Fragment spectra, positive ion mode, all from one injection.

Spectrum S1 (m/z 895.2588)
strong (>30%): 459.1254 [C21H24NaO10+] 441.1175 [C23H21O9+]
medium (5-30%): 460.1289 107.0489 [C7H7O+] 369.0931 [C18H18NaO7+]
weak (<5%): 339.0826 [C17H16NaO6+] 423.1049 334.0634 879.7679 295.0788 351.0829 281.0809 442.1155 112.0091
Annotation: Tentative composition C42H48NaO20+. This ion alone may not settle the call. Estimated probability 0.64. Retention time: 470 s.

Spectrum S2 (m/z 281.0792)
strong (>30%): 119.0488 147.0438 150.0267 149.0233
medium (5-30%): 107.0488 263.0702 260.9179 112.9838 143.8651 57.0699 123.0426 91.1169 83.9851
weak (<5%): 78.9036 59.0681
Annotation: Small ions: 57.0699 C4H9+. Tentative formulas, best first: C9H17N2O6S+, score 0.09. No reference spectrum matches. Retention time: 468 s.

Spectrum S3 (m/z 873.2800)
strong (>30%): 107.0489 [C7H7O+]
medium (5-30%): 281.0805 [C17H13O4+] 253.0853 [C16H13O3+] 271.0962 [C16H15O4+] 295.0957 [C18H15O4+] 147.0437 [C9H7O2+] 299.0909 [C17H15O5+] 323.0903 [C19H15O5+] 119.0489 [C8H7O+] 177.0541 [C10H9O3+] 241.0855 [C15H13O3+] 217.0493 [C12H9O4+]
weak (<5%): 353.1007 [C20H17O6+] 335.0902 [C20H15O5+] 269.0807 [C16H13O4+] 365.1012 [C21H17O6+] 108.0522 135.0434 [C8H7O2+]
Annotation: Tentative composition C42H49O20+. Estimated probability 0.72. Retention time: 468 s.

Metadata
Listed for the study as a whole: Aspergillaceae sp., Meruliaceae sp.
Acquired on: Q Exactive Plus
Extract: 50/50 methanol/water
Material: unwetted wood shavings
Dataset: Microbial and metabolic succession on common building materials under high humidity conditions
